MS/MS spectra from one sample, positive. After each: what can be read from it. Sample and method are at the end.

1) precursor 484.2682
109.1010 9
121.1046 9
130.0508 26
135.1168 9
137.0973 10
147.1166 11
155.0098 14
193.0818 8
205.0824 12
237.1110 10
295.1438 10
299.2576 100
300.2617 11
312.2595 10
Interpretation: Likely the lipid LPS 15:0 (C21H42NO9P, [M+H]+). Elutes at 6.0 min.
Peak assignments: 109.1010 C8H13+; 130.0508 C5H8NO3+; 135.1168 C10H15+; 137.0973 C9H13O+; 147.1166 C11H15+; 299.2576 C18H35O3+

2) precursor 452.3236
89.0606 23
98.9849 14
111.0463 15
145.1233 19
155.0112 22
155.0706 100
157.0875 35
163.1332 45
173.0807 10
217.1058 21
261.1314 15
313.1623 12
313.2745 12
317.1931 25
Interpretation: Tentatively Bis[2-(2-butoxyethoxy)ethyl] hexandioate, CCCCOCCOCCOC(=O)CCCCC(=O)OCCOCCOCCCC (C22H42O8, [M+NH4]+). Elutes at 6.6 min.
Possible structures for C22H42O8 [M+NH4]+ (probability): Bis[2-(2-butoxyethoxy)ethyl] hexandioate, CCCCOCCOCCOC(=O)CCCCC(=O)OCCOCCOCCCC, p=0.63; bis[2-[2-(2-methylpropoxy)ethoxy]ethyl] hexanedioate, CC(C)COCCOCCOC(=O)CCCCC(=O)OCCOCCOCC(C)C, p=0.07; bis[2-(2-butoxyethoxy)ethyl] 2-propylpropanedioate, CCCCOCCOCCOC(=O)C(CCC)C(=O)OCCOCCOCCCC, p=0.04; something else, p=0.26
Peak assignments: 89.0606 C4H9O2+; 145.1233 C8H17O2+; 155.0706 C8H11O3+; 163.1332 C8H19O3+; 173.0807 C8H13O4+; 313.2745 C19H37O3+

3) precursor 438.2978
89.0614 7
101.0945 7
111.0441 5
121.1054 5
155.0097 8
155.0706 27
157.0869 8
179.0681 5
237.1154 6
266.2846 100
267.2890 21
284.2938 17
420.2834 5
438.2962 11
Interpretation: Tentatively the lipid LPE O-16:1 (C21H44NO6P, [M+H]+). Elutes at 6.6 min.
Peak assignments: 111.0441 C6H7O2+; 155.0706 C8H11O3+; 157.0869 C8H13O3+; 266.2846 C18H36N+; 438.2962 C21H45NO6P+ (precursor)

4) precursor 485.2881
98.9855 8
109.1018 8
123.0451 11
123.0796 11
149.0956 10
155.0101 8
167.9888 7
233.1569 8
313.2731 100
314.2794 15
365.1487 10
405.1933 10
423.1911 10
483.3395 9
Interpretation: Likely the lipid LPG 16:0 (C22H45O9P, [M+H]+). Elutes at 6.8 min.
Peak assignments: 109.1018 C8H13+; 149.0956 C10H13O+; 155.0101 C3H8O5P+; 313.2731 C19H37O3+

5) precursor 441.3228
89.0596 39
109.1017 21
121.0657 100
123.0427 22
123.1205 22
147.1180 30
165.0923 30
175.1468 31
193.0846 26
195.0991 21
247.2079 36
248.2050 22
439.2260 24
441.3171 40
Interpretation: Best ion formula, uncertain: C25H45O6+. Elutes at 7.1 min.

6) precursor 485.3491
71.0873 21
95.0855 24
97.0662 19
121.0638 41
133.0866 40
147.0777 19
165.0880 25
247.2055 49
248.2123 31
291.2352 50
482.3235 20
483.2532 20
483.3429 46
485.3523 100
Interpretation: Ion C27H49O7+, likely [M+H]+ of C27H48O7; structure open. Elutes at 7.1 min.

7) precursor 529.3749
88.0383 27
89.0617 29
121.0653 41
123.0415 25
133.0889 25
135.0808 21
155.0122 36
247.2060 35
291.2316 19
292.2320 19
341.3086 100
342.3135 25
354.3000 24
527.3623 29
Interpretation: Best ion formula, uncertain: C29H53O8+. This scan alone may not settle the call. Elutes at 7.1 min.

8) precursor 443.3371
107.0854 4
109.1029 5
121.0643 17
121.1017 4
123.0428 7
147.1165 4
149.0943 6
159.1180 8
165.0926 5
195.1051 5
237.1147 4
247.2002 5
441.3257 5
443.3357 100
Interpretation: By mass alone: 159.1180 C12H15+, 147.1165 C11H15+, 121.1017 C9H13+, 107.0854 C8H11+. Elutes at 7.2 min.

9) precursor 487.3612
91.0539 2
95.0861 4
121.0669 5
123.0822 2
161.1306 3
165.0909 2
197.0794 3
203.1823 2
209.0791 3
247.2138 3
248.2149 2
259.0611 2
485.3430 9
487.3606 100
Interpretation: By mass alone: 95.0861 C7H11+, 91.0539 C7H7+. Elutes at 7.2 min.

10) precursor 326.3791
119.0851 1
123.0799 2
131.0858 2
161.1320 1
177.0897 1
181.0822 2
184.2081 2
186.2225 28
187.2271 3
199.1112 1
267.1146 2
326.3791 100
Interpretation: [M]+ of C22H48N; a weak lead is Didecyl-dimethylammonium, CCCCCCCCCC[N+](C)(C)CCCCCCCCCC or something close to it. Class: Organonitrogen compounds. Elutes at 7.5 min.
Possible structures for C22H48N [M]+ (probability): Didecyl-dimethylammonium, CCCCCCCCCC[N+](C)(C)CCCCCCCCCC, p=0.62; something else, p=0.38
Peak assignments: 186.2225 C12H28N+; 326.3791 C22H48N+ (precursor)

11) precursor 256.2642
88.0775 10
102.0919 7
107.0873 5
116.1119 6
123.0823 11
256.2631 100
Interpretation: Ion C16H34NO+, likely [M+H]+ of C16H33NO; structure open. Elutes at 7.7 min.

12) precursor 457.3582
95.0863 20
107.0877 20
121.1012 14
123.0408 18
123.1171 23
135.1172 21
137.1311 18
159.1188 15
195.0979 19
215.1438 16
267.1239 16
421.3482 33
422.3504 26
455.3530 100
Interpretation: By mass alone: 135.1172 C10H15+, 123.1171 C9H15+, 121.1012 C9H13+, 95.0863 C7H11+. Elutes at 7.9 min.

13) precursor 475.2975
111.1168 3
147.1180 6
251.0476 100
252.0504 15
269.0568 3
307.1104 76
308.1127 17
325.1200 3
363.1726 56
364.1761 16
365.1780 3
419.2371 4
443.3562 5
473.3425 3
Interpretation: Ion C28H44O4P+, likely [M+H]+ of C28H43O4P; structure open. Class: Organic phosphoric acids and derivatives. Elutes at 8.0 min.
Possible structures for C28H43O4P [M+H]+ (probability): bis(2,4-ditert-butylphenyl) hydrogen phosphate, CC(C)(C)c1ccc(OP(=O)(O)Oc2ccc(C(C)(C)C)cc2C(C)(C)C)c(C(C)(C)C)c1, p=0.30; bis(2,6-ditert-butylphenyl) hydrogen phosphate, CC(C)(C)c1cccc(C(C)(C)C)c1OP(=O)(O)Oc1c(C(C)(C)C)cccc1C(C)(C)C, p=0.07; CC(C)(C)CC(C)(C)c1ccc(OP(=O)(O)Oc2ccc(C(C)(C)CC(C)(C)C)cc2)cc1, p=0.04; bis(3,5-ditert-butylphenyl) hydrogen phosphate, CC(C)(C)c1cc(OP(=O)(O)Oc2cc(C(C)(C)C)cc(C(C)(C)C)c2)cc(C(C)(C)C)c1, p=0.03; something else, p=0.56
Peak assignments: 147.1180 C11H15+; 251.0476 C12H12O4P+; 307.1104 C16H20O4P+; 363.1726 C20H28O4P+

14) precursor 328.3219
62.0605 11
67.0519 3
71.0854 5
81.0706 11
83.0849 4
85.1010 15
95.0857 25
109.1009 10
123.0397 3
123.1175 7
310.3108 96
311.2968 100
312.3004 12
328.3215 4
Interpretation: Likely NAE 18:0, CCCCCCCCCCCCCCCCCC(=O)NCCO or a close isomer (C20H41NO2, [M+H]+). Class: Organonitrogen compounds. Elutes at 8.1 min.
Possible structures for C20H41NO2 [M+H]+ (probability): NAE 18:0, CCCCCCCCCCCCCCCCCC(=O)NCCO, p=0.80; something else, p=0.20
Peak assignments: 62.0605 C2H8NO+; 71.0854 C5H11+; 81.0706 C6H9+; 83.0849 C6H11+; 85.1010 C6H13+; 95.0857 C7H11+; 109.1009 C8H13+; 123.1175 C9H15+; 310.3108 C20H40NO+ (loss of H2O); 311.2968 C20H39O2+ (loss of NH3); 328.3215 C20H42NO2+ (precursor)

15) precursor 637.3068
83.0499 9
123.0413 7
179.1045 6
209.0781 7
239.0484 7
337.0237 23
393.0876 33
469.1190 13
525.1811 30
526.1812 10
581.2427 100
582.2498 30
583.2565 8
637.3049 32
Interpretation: Best ion formula, uncertain: C33H51O8P2+. Elutes at 8.2 min.
Possible structures for C33H50O8P2 [M+H]+ (probability): CC(C)(C)c1ccc(OP2(=O)OCC3(CO2)COP(=O)(Oc2ccc(C(C)(C)C)cc2C(C)(C)C)OC3)c(C(C)(C)C)c1, p=0.47; something else, p=0.53
Peak assignments: 83.0499 C5H7O+; 239.0484 C11H12O4P+; 337.0237 C11H15O8P2+; 393.0876 C15H23O8P2+; 469.1190 C21H27O8P2+; 525.1811 C25H35O8P2+; 581.2427 C29H43O8P2+ (loss of C4H8); 582.2498 C29H44O8P2+•; 637.3049 C33H51O8P2+ (precursor)

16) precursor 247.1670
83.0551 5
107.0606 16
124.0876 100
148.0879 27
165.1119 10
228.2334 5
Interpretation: Best ion formula, uncertain: C12H19N6+. Elutes at 8.6 min.
Peak assignments: 107.0606 C6H7N2+; 124.0876 C6H10N3+; 148.0879 C8H10N3+ (loss of C4H9N3)

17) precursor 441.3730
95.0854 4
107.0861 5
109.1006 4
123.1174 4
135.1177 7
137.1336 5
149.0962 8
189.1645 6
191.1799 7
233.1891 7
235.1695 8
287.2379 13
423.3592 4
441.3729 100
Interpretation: [M+H]+ of C30H48O2, probably 11-oxo-alpha-amyrin, CC1CCC2(C)CCC3(C)C(=CC(=O)C4C5(C)CCC(O)C(C)(C)C5CCC43C)C2C1C. Class: Prenol lipids. Elutes at 8.8 min.
Possible structures for C30H48O2 [M+H]+ (probability): 11-oxo-alpha-amyrin, CC1CCC2(C)CCC3(C)C(=CC(=O)C4C5(C)CCC(O)C(C)(C)C5CCC43C)C2C1C, p=0.71; 11-oxo-beta-amyrin, CC1(C)CCC2(C)CCC3(C)C(=CC(=O)C4C5(C)CCC(O)C(C)(C)C5CCC43C)C2C1, p=0.16; something else, p=0.13
Peak assignments: 95.0854 C7H11+; 107.0861 C8H11+; 109.1006 C8H13+; 123.1174 C9H15+; 135.1177 C10H15+; 137.1336 C10H17+; 149.0962 C10H13O+; 189.1645 C14H21+; 191.1799 C14H23+; 235.1695 C15H23O2+; 287.2379 C20H31O+; 441.3729 C30H49O2+ (precursor)

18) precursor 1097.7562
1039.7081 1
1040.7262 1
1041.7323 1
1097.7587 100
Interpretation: [M+Na]+ of C57H102N8O11; a weak lead is CCC(C)CC(C)CC(C)CC1NC(=O)C(C(C)C)N(C)C(=O)C(C(C)CC)OC(=O)C(C(C)(C)O)N(C)C(=O)C(CC(C)C)NC(=O)C(C(C)C)N(C)C(=O)C(C(C)CC)NC(=O)C2CCCN2C(=O)CN(C)C1=O or something close to it. Class: Peptidomimetics. This ion alone may not settle the call. Elutes at 9.0 min.
Peak assignments: 1039.7081 C55H96N6NaO11+ (loss of C2H6N2); 1040.7262 C56H99N5NaO11+ (loss of CH3N3); 1097.7587 C57H102N8NaO11+ (precursor)

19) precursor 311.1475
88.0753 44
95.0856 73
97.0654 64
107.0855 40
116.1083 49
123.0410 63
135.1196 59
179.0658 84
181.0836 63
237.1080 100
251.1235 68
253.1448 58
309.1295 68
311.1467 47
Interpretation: Best ion formula, uncertain: C14H24NaO6+. This scan alone may not settle the call. Elutes at 9.2 min.

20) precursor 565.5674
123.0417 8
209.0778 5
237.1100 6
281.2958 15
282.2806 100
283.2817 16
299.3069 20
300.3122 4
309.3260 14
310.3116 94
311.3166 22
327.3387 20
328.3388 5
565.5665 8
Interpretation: Likely N-[2-(hexadecanoylamino)ethyl]octadecanamide, CCCCCCCCCCCCCCCCCC(=O)NCCNC(=O)CCCCCCCCCCCCCCC or a close isomer (C36H72N2O2, [M+H]+). Elutes at 9.3 min.
Possible structures for C36H72N2O2 [M+H]+ (probability): N-[2-(hexadecanoylamino)ethyl]octadecanamide, CCCCCCCCCCCCCCCCCC(=O)NCCNC(=O)CCCCCCCCCCCCCCC, p=0.72; something else, p=0.28
Peak assignments: 281.2958 C18H37N2+; 282.2806 C18H36NO+; 299.3069 C18H39N2O+; 309.3260 C20H41N2+; 310.3116 C20H40NO+; 327.3387 C20H43N2O+; 565.5665 C36H73N2O2+ (precursor)

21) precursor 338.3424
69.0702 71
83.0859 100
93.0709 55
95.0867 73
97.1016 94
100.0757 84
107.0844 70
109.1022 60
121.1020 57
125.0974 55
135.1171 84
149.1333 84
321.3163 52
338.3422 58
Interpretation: Ion C22H44NO+, likely [M+H]+ of C22H43NO; structure open. Class: Fatty Acyls. Elutes at 9.6 min.
Peak assignments: 69.0702 C5H9+; 83.0859 C6H11+; 93.0709 C7H9+; 95.0867 C7H11+; 97.1016 C7H13+; 100.0757 C5H10NO+; 109.1022 C8H13+; 121.1020 C9H13+; 125.0974 C8H13O+; 135.1171 C10H15+; 149.1333 C11H17+; 321.3163 C22H41O+ (loss of NH3); 338.3422 C22H44NO+ (precursor)

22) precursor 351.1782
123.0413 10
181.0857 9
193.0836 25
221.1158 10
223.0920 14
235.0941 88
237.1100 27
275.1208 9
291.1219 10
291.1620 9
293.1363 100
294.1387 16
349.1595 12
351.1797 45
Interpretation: Ion C17H28NaO6+, likely [M+Na]+ of C17H28O6; structure open. Elutes at 9.7 min.
Peak assignments: 181.0857 C10H13O3+; 193.0836 C9H14NaO3+; 221.1158 C11H18NaO3+; 235.0941 C11H16NaO4+; 237.1100 C11H18NaO4+; 291.1219 C14H20NaO5+ (loss of C3H8O); 293.1363 C14H22NaO5+ (loss of C3H6O); 351.1797 C17H28NaO6+ (precursor)

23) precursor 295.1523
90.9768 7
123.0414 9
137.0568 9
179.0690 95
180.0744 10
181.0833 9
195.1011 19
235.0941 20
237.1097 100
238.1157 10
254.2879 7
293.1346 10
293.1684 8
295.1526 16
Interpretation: Best ion formula, uncertain: C14H24NaO5+. Elutes at 9.8 min.
Possible structures for C14H24O5 [M+Na]+ (probability): 1,2-bis[(4S)-2,2-dimethyl-1,3-dioxolan-4-yl]but-3-en-2-ol, C=CC(O)(CC1COC(C)(C)O1)C1COC(C)(C)O1, p=0.16; something else, p=0.84
Peak assignments: 137.0568 C6H10NaO2+; 179.0690 C8H12NaO3+; 181.0833 C8H14NaO3+; 195.1011 C11H15O3+; 235.0941 C11H16NaO4+ (loss of C3H8O); 237.1097 C11H18NaO4+ (loss of C3H6O); 295.1526 C14H24NaO5+ (precursor)

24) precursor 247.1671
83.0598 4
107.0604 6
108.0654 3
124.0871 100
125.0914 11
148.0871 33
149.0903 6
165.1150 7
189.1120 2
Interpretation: Best ion formula, uncertain: C12H19N6+. Elutes at 9.8 min.
Peak assignments: 107.0604 C6H7N2+; 124.0871 C6H10N3+; 148.0871 C8H10N3+ (loss of C4H9N3); 165.1150 C8H13N4+ (loss of C4H6N2)

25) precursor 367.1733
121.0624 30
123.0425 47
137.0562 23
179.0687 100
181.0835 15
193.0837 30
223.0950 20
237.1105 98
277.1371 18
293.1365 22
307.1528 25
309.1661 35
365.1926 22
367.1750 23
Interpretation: Ion C17H28NaO7+, likely [M+Na]+ of C17H28O7; structure open. This scan alone may not settle the call. Elutes at 10.0 min.
Peak assignments: 121.0624 C6H10NaO+; 179.0687 C8H12NaO3+; 181.0835 C8H14NaO3+; 193.0837 C9H14NaO3+; 223.0950 C10H16NaO4+; 237.1105 C11H18NaO4+; 293.1365 C14H22NaO5+ (loss of C3H6O2); 307.1528 C15H24NaO5+ (loss of C2H4O2); 367.1750 C17H28NaO7+ (precursor)

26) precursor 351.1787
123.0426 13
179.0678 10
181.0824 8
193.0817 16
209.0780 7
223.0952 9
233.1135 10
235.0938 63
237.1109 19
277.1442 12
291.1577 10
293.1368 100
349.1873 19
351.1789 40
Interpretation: Ion C17H28NaO6+, likely [M+Na]+ of C17H28O6; structure open. Elutes at 10.3 min.
Peak assignments: 179.0678 C8H12NaO3+; 209.0780 C9H14NaO4+; 223.0952 C10H16NaO4+; 235.0938 C11H16NaO4+; 237.1109 C11H18NaO4+; 277.1442 C16H21O4+ (loss of CH7NaO2); 291.1577 C15H24NaO4+ (loss of C2H4O2); 293.1368 C14H22NaO5+ (loss of C3H6O); 351.1789 C17H28NaO6+ (precursor)

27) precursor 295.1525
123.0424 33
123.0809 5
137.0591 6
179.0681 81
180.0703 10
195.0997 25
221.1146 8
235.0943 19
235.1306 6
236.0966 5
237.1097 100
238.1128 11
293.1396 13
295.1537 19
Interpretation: Best ion formula, uncertain: C14H24NaO5+. Elutes at 10.3 min.
Possible structures for C14H24O5 [M+Na]+ (probability): 1,2-bis[(4S)-2,2-dimethyl-1,3-dioxolan-4-yl]but-3-en-2-ol, C=CC(O)(CC1COC(C)(C)O1)C1COC(C)(C)O1, p=0.16; something else, p=0.84
Peak assignments: 123.0809 C8H11O+; 179.0681 C8H12NaO3+; 195.0997 C9H16NaO3+; 221.1146 C11H18NaO3+ (loss of C3H6O2); 235.0943 C11H16NaO4+ (loss of C3H8O); 235.1306 C12H20NaO3+ (loss of C2H4O2); 237.1097 C11H18NaO4+ (loss of C3H6O); 295.1537 C14H24NaO5+ (precursor)

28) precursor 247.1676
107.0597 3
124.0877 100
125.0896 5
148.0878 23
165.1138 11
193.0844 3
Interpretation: Best ion formula, uncertain: C12H19N6+. Elutes at 10.3 min.
Peak assignments: 124.0877 C6H10N3+; 148.0878 C8H10N3+ (loss of C4H9N3); 165.1138 C8H13N4+ (loss of C4H6N2)

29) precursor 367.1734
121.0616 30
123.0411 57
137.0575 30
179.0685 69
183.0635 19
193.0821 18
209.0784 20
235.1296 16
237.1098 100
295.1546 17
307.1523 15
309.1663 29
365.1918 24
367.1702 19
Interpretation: Ion C17H28NaO7+, likely [M+Na]+ of C17H28O7; structure open. This scan alone may not settle the call. Elutes at 10.6 min.
Peak assignments: 137.0575 C6H10NaO2+; 179.0685 C8H12NaO3+; 183.0635 C7H12NaO4+; 209.0784 C9H14NaO4+; 237.1098 C11H18NaO4+; 295.1546 C16H23O5+ (loss of CH5NaO2); 307.1523 C15H24NaO5+ (loss of C2H4O2); 367.1702 C17H28NaO7+ (precursor)

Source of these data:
Organism or sample type: Ceratotherium simum simum
Instrument: maXis
Preparation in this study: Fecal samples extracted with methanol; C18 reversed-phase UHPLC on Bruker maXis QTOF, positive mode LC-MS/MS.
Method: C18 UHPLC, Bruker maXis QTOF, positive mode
Extract: methanol
Material: feces
Data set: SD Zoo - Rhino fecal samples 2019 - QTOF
Tags: rhino, transition, fecal metabolome
